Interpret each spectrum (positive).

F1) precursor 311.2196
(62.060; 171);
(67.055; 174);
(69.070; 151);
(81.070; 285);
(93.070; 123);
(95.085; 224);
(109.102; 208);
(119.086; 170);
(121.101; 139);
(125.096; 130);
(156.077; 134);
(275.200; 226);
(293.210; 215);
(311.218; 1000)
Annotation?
Mass differences fit H2O to 293.210, 2 H2O to 275.200. Low-mass fragments fit 121.101 C9H13+, 109.102 C8H13+, 95.085 C7H11+, 93.070 C7H9+, 81.070 C6H9+, 69.070 C5H9+, 67.055 C5H7+, 62.060 C2H8NO+. tR 3.9 min.

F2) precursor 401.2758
(69.070; 64) [C5H9+];
(81.070; 59) [C6H9+];
(87.044; 46) [C4H7O2+];
(95.086; 85) [C7H11+];
(106.050; 74) [C3H8NO3+];
(109.101; 72) [C8H13+];
(115.039; 52) [C5H7O3+];
(122.027; 141);
(123.080; 67) [C8H11O+];
(164.038; 72);
(221.154; 141) [C14H21O2+ loss of C8H17N2NaO];
(239.164; 56) [C14H23O3+ loss of C8H15N2Na];
(315.170; 56) [C16H24N2NaO3+ loss of C6H14];
(401.278; 1000) [precursor]
Annotation?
Ion formula probably C22H38N2NaO3+. This ion alone may not settle the call. tR 4.0 min.

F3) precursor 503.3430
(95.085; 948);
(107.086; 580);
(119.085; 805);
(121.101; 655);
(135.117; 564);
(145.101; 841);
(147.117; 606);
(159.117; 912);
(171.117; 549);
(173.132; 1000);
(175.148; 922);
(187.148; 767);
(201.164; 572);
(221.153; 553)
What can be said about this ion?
Low-mass fragments fit 173.132 C13H17+, 171.117 C13H15+, 159.117 C12H15+, 147.117 C11H15+, 145.101 C11H13+, 135.117 C10H15+, 121.101 C9H13+, 119.085 C9H11+, 107.086 C8H11+, 95.085 C7H11+. tR 4.0 min.

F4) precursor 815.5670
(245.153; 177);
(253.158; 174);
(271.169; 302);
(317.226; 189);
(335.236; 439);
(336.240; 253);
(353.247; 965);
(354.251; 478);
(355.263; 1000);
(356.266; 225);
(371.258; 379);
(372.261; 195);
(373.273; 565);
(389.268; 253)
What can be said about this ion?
Not annotated. tR 4.0 min.

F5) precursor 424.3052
(227.143; 88) [C16H19O+ loss of C8H23NO4];
(235.148; 149);
(245.153; 179);
(253.158; 159);
(271.169; 292);
(297.184; 84);
(317.226; 181);
(335.236; 475) [C24H31O+ loss of H11NO4];
(336.240; 140);
(353.247; 1000) [C24H33O2+ loss of H9NO3];
(354.251; 303);
(371.258; 381) [C24H35O3+ loss of 2 H2O + NH3];
(372.261; 112);
(389.269; 241) [C24H37O4+ loss of H2O + NH3]
Annotation?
Tentatively 7-Ketodeoxycholic acid, CC(CCC(=O)O)C1CCC2C3C(=O)CC4CC(O)CCC4(C)C3CC(O)C12C (C24H38O5, [M+NH4]+). Class: Steroids and steroid derivatives. tR 4.0 min.
Possible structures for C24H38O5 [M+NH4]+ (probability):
  7-Ketodeoxycholic acid, CC(CCC(=O)O)C1CCC2C3C(=O)CC4CC(O)CCC4(C)C3CC(O)C12C 0.67
  other 0.33

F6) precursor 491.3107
(84.081; 1000) [C5H10N+];
(100.112; 141) [C6H14N+];
(104.107; 150) [C5H14NO+];
(128.071; 243) [C6H10NO2+];
(128.107; 160) [C7H14NO+];
(130.086; 430) [C6H12NO2+];
(166.159; 209) [C11H20N+];
(183.186; 233) [C11H23N2+];
(255.170; 389) [C13H23N2O3+];
(327.195; 207) [C21H27O3+ loss of C6H16N2O3];
(405.238; 125) [C22H33N2O5+ loss of C5H10O];
(473.301; 861) [C27H41N2O5+ loss of H2O];
(474.304; 285);
(491.312; 192) [precursor]
Which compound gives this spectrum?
Ion formula probably C27H43N2O6+. tR 4.0 min.

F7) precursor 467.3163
(95.086; 468) [C7H11+];
(119.086; 393) [C9H11+];
(121.101; 320) [C9H13+];
(145.101; 458) [C11H13+];
(159.117; 355) [C12H15+];
(173.133; 502) [C13H17+];
(175.148; 338) [C13H19+];
(187.148; 370) [C14H19+];
(201.164; 427) [C15H21+];
(229.159; 325) [C16H21O+];
(335.237; 487) [C24H31O+ loss of C6H12O3];
(353.248; 1000) [C24H33O2+ loss of C6H10O2];
(354.251; 364);
(371.258; 413) [C24H35O3+ loss of C6H8O]
What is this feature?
Ion formula probably C30H43O4+. This scan alone may not settle the call. tR 4.0 min.

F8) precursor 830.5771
(243.138; 92) [C16H19O2+];
(245.153; 111) [C16H21O2+];
(253.158; 99) [C18H21O+];
(271.169; 199) [C18H23O2+];
(317.226; 111) [C24H29+];
(335.236; 376) [C24H31O+];
(353.247; 1000) [C24H33O2+];
(354.251; 233);
(371.258; 407) [C24H35O3+];
(372.262; 89);
(389.269; 547) [C24H37O4+];
(390.272; 132);
(407.279; 316) [C24H39O5+];
(424.305; 109) [C24H42NO5+]
Identity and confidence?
[2M+NH4]+ of C24H38O5; probably 7-Ketodeoxycholic acid, CC(CCC(=O)O)C1CCC2C3C(=O)CC4CC(O)CCC4(C)C3CC(O)C12C or a near isomer. This ion alone may not settle the call. tR 4.0 min.

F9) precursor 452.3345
(81.070; 749) [C6H9+];
(93.070; 613) [C7H9+];
(95.086; 776) [C7H11+];
(107.086; 881) [C8H11+];
(109.101; 755) [C8H13+];
(119.086; 702) [C9H11+];
(121.101; 750) [C9H13+];
(133.101; 605) [C10H13+];
(145.101; 672) [C11H13+];
(147.117; 560) [C11H15+];
(159.117; 658) [C12H15+];
(165.091; 714) [C10H13O2+];
(353.247; 1000) [C24H33O2+ loss of C2H13NO3];
(389.267; 586) [C24H37O4+ loss of C2H9NO]
What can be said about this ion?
Ion formula probably C26H46NO5+. tR 4.0 min.

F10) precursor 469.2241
(95.085; 151) [C7H11+];
(97.065; 776) [C6H9O+];
(107.085; 132) [C8H11+];
(109.065; 179) [C7H9O+];
(121.101; 128) [C9H13+];
(159.117; 164) [C12H15+];
(177.127; 127) [C12H17O+];
(235.169; 207) [C15H23O2+];
(335.236; 216);
(353.247; 420);
(354.251; 137);
(371.258; 741) [C24H35O3+ loss of H2O4S];
(372.261; 254);
(429.261; 1000)
Best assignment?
Ion C24H37O7S+, likely [M+H]+ of C24H36O7S; structure open. tR 4.0 min.

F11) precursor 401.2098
(85.029; 92) [C4H5O2+];
(95.086; 94) [C7H11+];
(145.061; 167) [C5H9N2O3+];
(155.143; 150) [C10H19O+];
(162.022; 151) [C5H8NO3S+];
(179.048; 193);
(222.185; 812) [C14H24NO+ loss of C5H9NO4S];
(223.189; 123);
(262.180; 105) [C16H24NO2+ loss of C3H9NO3S];
(280.172; 488) [C16H26NOS+ loss of C3H7NO4];
(281.176; 96);
(299.030; 114);
(308.167; 1000) [C17H26NO2S+ loss of C2H7NO3];
(309.170; 190)
Best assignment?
Ion C19H33N2O5S+, likely [M+H]+ of C19H32N2O5S; structure open. Class: Carboxylic acids and derivatives. tR 4.1 min.

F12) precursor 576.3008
(60.045; 283) [C2H6NO+];
(84.044; 207) [C4H6NO+];
(96.044; 151) [C5H6NO+];
(97.028; 78) [C5H5O2+];
(98.060; 175) [C5H8NO+];
(126.055; 1000) [C6H8NO2+];
(131.049; 90) [C9H7O+];
(138.055; 849) [C7H8NO2+];
(144.065; 941) [C6H10NO3+];
(168.066; 256) [C8H10NO3+];
(186.076; 989) [C8H12NO4+];
(187.079; 85);
(204.087; 904) [C8H14NO5+];
(205.090; 78)
What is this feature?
Ion formula probably C27H46NO12+. tR 4.1 min.

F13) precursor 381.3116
(70.065; 255) [C4H8N+];
(72.081; 819) [C4H10N+];
(81.070; 195) [C6H9+];
(93.070; 187) [C7H9+];
(95.086; 195) [C7H11+];
(119.086; 139) [C9H11+];
(149.133; 143) [C11H17+];
(161.132; 141) [C12H17+];
(232.118; 139);
(257.190; 140);
(346.274; 367) [C22H36NO2+ loss of H2O + NH3];
(363.301; 591) [C22H39N2O2+ loss of H2O];
(364.301; 162);
(381.312; 1000) [precursor]
What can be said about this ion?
Ion C22H41N2O3+, likely [M+H]+ of C22H40N2O3; structure open. tR 4.1 min.
Possible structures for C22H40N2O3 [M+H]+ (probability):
  CCCCCC(O)C=CC1CCC(=O)C1CCCCC(=O)NCCCCN (in silico) 0.10
  other 0.90

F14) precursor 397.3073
(60.081; 408) [C3H10N+];
(69.070; 1000) [C5H9+];
(70.065; 799) [C4H8N+];
(81.070; 348) [C6H9+];
(85.028; 820) [C4H5O2+];
(87.092; 373) [C4H11N2+];
(93.070; 303) [C7H9+];
(95.086; 392) [C7H11+];
(107.085; 341) [C8H11+];
(109.101; 535) [C8H13+];
(121.101; 293) [C9H13+];
(361.286; 295) [C22H37N2O2+ loss of 2 H2O];
(379.294; 476) [C22H39N2O3+ loss of H2O];
(397.305; 723) [precursor]
Which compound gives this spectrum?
Tentatively the lipid CAR 15:3 (C22H37NO4, [M+NH4]+). tR 4.1 min.

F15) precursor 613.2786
(126.022; 377) [C2H8NO3S+];
(148.076; 173) [C9H10NO+];
(208.064; 165) [C7H14NO4S+];
(209.131; 172);
(227.143; 155) [C16H19O+];
(319.243; 182);
(337.252; 449);
(401.340; 117);
(462.267; 1000);
(463.270; 313);
(480.277; 314);
(481.286; 119);
(498.288; 188);
(516.297; 124) [C26H46NO7S+ loss of H3NO3S]
Identity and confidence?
Tentatively 3-Sulfocholyltaurine, CC(CCC(=O)NCCS(=O)(=O)O)C1CCC2C3C(O)CC4CC(OS(=O)(=O)O)CCC4(C)C3CC(O)C12C or a related isomer (C26H45NO10S2, [M+NH4]+). Class: Steroids and steroid derivatives. tR 4.1 min.
Possible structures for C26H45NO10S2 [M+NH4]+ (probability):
  3-Sulfocholyltaurine, CC(CCC(=O)NCCS(=O)(=O)O)C1CCC2C3C(O)CC4CC(OS(=O)(=O)O)CCC4(C)C3CC(O)C12C 0.28
  CC(CCC(=O)NCCS(=O)(=O)O)C1CCC2C3C(OS(=O)(=O)O)CC4CC(O)CCC4(C)C3CC(O)C12C 0.14
  CC(CCC(=O)NCCS(=O)(=O)O)C1CCC2C3C(O)CC4CC(O)CCC4(C)C3CC(OS(=O)(=O)O)C12C (in silico) 0.03
  other 0.55

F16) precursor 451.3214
(81.070; 340) [C6H9+];
(85.028; 387) [C4H5O2+];
(93.070; 353) [C7H9+];
(95.086; 295) [C7H11+];
(107.086; 267) [C8H11+];
(109.101; 274) [C8H13+];
(119.085; 237) [C9H11+];
(121.101; 226) [C9H13+];
(133.101; 244) [C10H13+];
(145.028; 473) [C9H5O2+];
(159.117; 294) [C12H15+];
(173.132; 207) [C13H17+];
(177.055; 1000) [C10H9O3+];
(451.325; 208) [precursor]
Best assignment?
Composition C30H43O3+; not identified further. This scan alone may not settle the call. tR 4.1 min.

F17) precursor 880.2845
(109.028; 175) [C6H5O2+];
(127.039; 85) [C6H7O3+];
(145.028; 127) [C9H5O2+];
(169.049; 151) [C8H9O4+];
(177.055; 1000) [C10H9O3+];
(178.058; 93);
(285.075; 28);
(303.086; 40);
(345.097; 67) [C18H17O7+]
What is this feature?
Tentatively COc1cc(C=CC(=O)OCC2OC(COC(C)=O)(OC3OC(COC(C)=O)C(O)C(OC(C)=O)C3OC(C)=O)C(OC(=O)C=Cc3ccc(O)c(OC)c3)C2O)ccc1O or a related isomer (C40H46O21, [M+NH4]+). tR 4.2 min.
Possible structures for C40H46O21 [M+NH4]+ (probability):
  COc1cc(C=CC(=O)OCC2OC(COC(C)=O)(OC3OC(COC(C)=O)C(OC(C)=O)C(O)C3OC(C)=O)C(OC(=O)C=Cc3ccc(O)c(OC)c3)C2O)ccc1O 0.30
  COc1cc(C=CC(=O)OCC2OC(COC(C)=O)(OC3OC(COC(C)=O)C(O)C(OC(C)=O)C3OC(C)=O)C(OC(=O)C=Cc3ccc(O)c(OC)c3)C2O)ccc1O 0.19
  COc1cc(C=CC(=O)OCC2OC(COC(C)=O)(OC3OC(COC(C)=O)C(OC(C)=O)C(OC(C)=O)C3O)C(OC(=O)C=Cc3ccc(O)c(OC)c3)C2O)ccc1O 0.09
  other 0.42

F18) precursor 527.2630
(95.085; 176) [C7H11+];
(109.101; 138) [C8H13+];
(119.085; 145) [C9H11+];
(143.086; 208) [C11H11+];
(145.101; 292) [C11H13+];
(209.132; 131) [C16H17+];
(241.195; 142) [C18H25+];
(249.163; 154) [C19H21+];
(267.174; 269) [C19H23O+];
(393.279; 662);
(394.282; 185);
(411.289; 1000);
(412.293; 293);
(429.300; 224) [C27H41O4+ loss of H2O4S]
What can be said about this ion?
Ion C27H43O8S+, likely [M+H]+ of C27H42O8S; structure open. tR 4.2 min.

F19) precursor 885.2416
(85.029; 121) [C4H5O2+];
(86.096; 82);
(105.018; 101) [C3H5O4+];
(109.028; 137) [C6H5O2+];
(127.039; 222) [C6H7O3+];
(145.028; 254) [C9H5O2+];
(149.021; 131) [C6H6NaO3+];
(169.050; 120) [C8H9O4+];
(177.055; 1000) [C10H9O3+];
(178.058; 97);
(199.036; 398) [C10H8NaO3+];
(259.058; 72) [C12H12NaO5+];
(343.079; 985);
(344.083; 177)
Which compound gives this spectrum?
Tentatively COc1cc(C=CC(=O)OCC2OC(COC(C)=O)(OC3OC(COC(C)=O)C(O)C(OC(C)=O)C3OC(C)=O)C(OC(=O)C=Cc3ccc(O)c(OC)c3)C2O)ccc1O or a related isomer (C40H46O21, [M+Na]+). tR 4.2 min.
Possible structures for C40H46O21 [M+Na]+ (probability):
  COc1cc(C=CC(=O)OCC2OC(COC(C)=O)(OC3OC(COC(C)=O)C(OC(C)=O)C(O)C3OC(C)=O)C(OC(=O)C=Cc3ccc(O)c(OC)c3)C2O)ccc1O 0.30
  COc1cc(C=CC(=O)OCC2OC(COC(C)=O)(OC3OC(COC(C)=O)C(O)C(OC(C)=O)C3OC(C)=O)C(OC(=O)C=Cc3ccc(O)c(OC)c3)C2O)ccc1O 0.19
  COc1cc(C=CC(=O)OCC2OC(COC(C)=O)(OC3OC(COC(C)=O)C(OC(C)=O)C(OC(C)=O)C3O)C(OC(=O)C=Cc3ccc(O)c(OC)c3)C2O)ccc1O 0.12
  COc1cc(C=CC(=O)OCC2OC(CO)(OC3OC(COC(C)=O)C(OC(C)=O)C(OC(C)=O)C3OC(C)=O)C(OC(=O)C=Cc3ccc(O)c(OC)c3)C2O)ccc1O 0.06
  other 0.33

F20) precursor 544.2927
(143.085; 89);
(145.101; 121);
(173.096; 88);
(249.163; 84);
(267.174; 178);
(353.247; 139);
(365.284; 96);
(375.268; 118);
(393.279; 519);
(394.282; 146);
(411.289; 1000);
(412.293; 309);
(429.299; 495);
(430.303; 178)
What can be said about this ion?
Ion C27H46NO8S+, likely [M+NH4]+ of C27H42O8S; structure open. tR 4.2 min.

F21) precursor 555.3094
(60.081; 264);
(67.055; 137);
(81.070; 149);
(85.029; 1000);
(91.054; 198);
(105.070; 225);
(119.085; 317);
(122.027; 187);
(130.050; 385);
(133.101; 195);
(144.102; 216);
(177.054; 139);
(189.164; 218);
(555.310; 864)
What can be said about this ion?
Low-mass fragments fit 133.101 C10H13+, 130.050 C5H8NO3+, 119.085 C9H11+, 105.070 C8H9+, 91.054 C7H7+, 85.029 C4H5O2+, 81.070 C6H9+, 67.055 C5H7+, 60.081 C3H10N+. Often a marker: 91.054 (benzyl or tropylium), 85.029 (the acylcarnitine marker); isomers are possible. tR 4.2 min.

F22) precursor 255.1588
(57.070; 91) [C4H9+ loss of C10H14O4];
(95.086; 55) [C7H11+ loss of C7H12O4];
(109.101; 169) [C8H13+ loss of C6H10O4];
(125.096; 43) [C8H13O+ loss of C6H10O3];
(137.096; 59) [C9H13O+ loss of C5H10O3];
(139.075; 112) [C8H11O2+ loss of C6H12O2];
(149.133; 99) [C11H17+ loss of C3H6O4];
(151.148; 109) [C11H19+ loss of C3H4O4];
(167.143; 82) [C11H19O+ loss of C3H4O3];
(191.143; 38);
(195.138; 1000) [C12H19O2+ loss of C2H4O2];
(196.141; 137);
(233.130; 75);
(255.158; 85) [precursor]
What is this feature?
Ion C14H23O4+, likely [M+H]+ of C14H22O4; structure open. tR 4.2 min.

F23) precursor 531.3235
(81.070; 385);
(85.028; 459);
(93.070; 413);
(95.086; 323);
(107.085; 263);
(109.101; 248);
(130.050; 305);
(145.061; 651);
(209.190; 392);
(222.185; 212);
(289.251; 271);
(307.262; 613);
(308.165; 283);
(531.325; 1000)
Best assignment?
Low-mass fragments fit 145.061 C5H9N2O3+, 130.050 C5H8NO3+, 109.101 C8H13+, 107.085 C8H11+, 95.086 C7H11+, 93.070 C7H9+, 85.028 C4H5O2+, 81.070 C6H9+. Formula candidates: C30H47N2O4S+ 0.14. tR 4.2 min.

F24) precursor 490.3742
(60.081; 151) [C3H10N+];
(81.070; 120) [C6H9+];
(84.081; 204) [C5H10N+];
(85.029; 1000) [C4H5O2+];
(95.085; 119) [C7H11+];
(107.085; 88) [C8H11+];
(109.101; 100) [C8H13+];
(121.101; 117) [C9H13+];
(128.071; 219) [C6H10NO2+];
(130.086; 193) [C6H12NO2+];
(255.171; 132);
(357.278; 192) [C24H37O2+ loss of C2H15NO5];
(422.242; 82);
(490.375; 614) [precursor]
Best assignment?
Ion formula probably C26H52NO7+. This ion alone may not settle the call. tR 4.2 min.

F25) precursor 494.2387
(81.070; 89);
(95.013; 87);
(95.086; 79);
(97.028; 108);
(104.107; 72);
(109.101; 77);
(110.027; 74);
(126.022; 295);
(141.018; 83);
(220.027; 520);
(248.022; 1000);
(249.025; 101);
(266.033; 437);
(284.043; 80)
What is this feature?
Ion formula probably C25H36NO9+. The call may need more than this one scan. Some main peaks are unassigned, so the spectrum may be mixed. tR 4.2 min.

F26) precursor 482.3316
(75.027; 1000) [C3H7S+];
(81.070; 59) [C6H9+];
(92.053; 271) [C3H10NS+];
(95.086; 86) [C7H11+];
(107.086; 60) [C8H11+];
(109.101; 56) [C8H13+];
(145.101; 58) [C11H13+];
(147.117; 72) [C11H15+];
(159.117; 92) [C12H15+];
(161.133; 89) [C12H17+];
(173.133; 55) [C13H17+];
(411.289; 94);
(429.300; 107);
(446.308; 125) [C27H44NO2S+ loss of 2 H2O]
What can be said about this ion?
Tentatively CSCCNC(=O)CCC(C)C1CCC2C3C(O)CC4CC(O)CCC4(C)C3CC(O)C12C or a related isomer (C27H47NO4S, [M+H]+). This scan alone may not settle the call. tR 4.2 min.
Possible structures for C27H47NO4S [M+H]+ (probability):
  CSCCNC(=O)CCC(C)C1CCC2C3C(O)CC4CC(O)CCC4(C)C3CC(O)C12C 0.36
  CSCCNC(=O)CCC(C)C1CCC2C3C(O)C(O)C4CC(O)CCC4(C)C3CCC12C 0.11
  other 0.53

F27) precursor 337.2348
(60.081; 63);
(81.070; 88) [C6H9+];
(85.029; 1000) [C4H5O2+];
(93.070; 93) [C7H9+];
(95.085; 84) [C7H11+];
(107.049; 101) [C7H7O+];
(107.086; 94) [C8H11+];
(109.101; 99) [C8H13+];
(121.101; 77) [C9H13+];
(149.133; 207) [C11H17+ loss of C9H16O4];
(177.127; 132) [C12H17O+ loss of C8H16O3];
(279.159; 544) [C16H23O4+ loss of C4H10];
(319.223; 131);
(337.233; 422)
Identity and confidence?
Ion formula probably C20H33O4+. This scan alone may not settle the call. tR 4.2 min.

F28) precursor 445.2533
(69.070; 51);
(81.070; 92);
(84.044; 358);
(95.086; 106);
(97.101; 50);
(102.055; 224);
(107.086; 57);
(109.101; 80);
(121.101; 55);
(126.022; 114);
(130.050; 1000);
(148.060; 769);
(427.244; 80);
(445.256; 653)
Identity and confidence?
Ion formula probably C24H38NaO6+. This ion alone may not settle the call. Some main peaks are unassigned, so the spectrum may be mixed. tR 4.2 min.

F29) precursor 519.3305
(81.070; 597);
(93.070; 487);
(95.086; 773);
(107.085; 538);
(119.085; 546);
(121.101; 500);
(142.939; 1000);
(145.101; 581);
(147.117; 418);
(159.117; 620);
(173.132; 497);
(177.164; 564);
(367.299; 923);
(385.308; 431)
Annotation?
Low-mass fragments fit 173.132 C13H17+, 159.117 C12H15+, 147.117 C11H15+, 145.101 C11H13+, 121.101 C9H13+, 119.085 C9H11+, 107.085 C8H11+, 95.086 C7H11+, 93.070 C7H9+, 81.070 C6H9+. tR 4.2 min.

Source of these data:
Source: Mus musculus
MS platform: Q Exactive
Preparation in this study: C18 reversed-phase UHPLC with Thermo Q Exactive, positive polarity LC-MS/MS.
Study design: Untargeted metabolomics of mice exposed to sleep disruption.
Strain: C57BL/6N
Method: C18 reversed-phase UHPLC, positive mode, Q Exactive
Treatment: sleep disruption (group not specified)
Study: ONR MouseStudy
Accession: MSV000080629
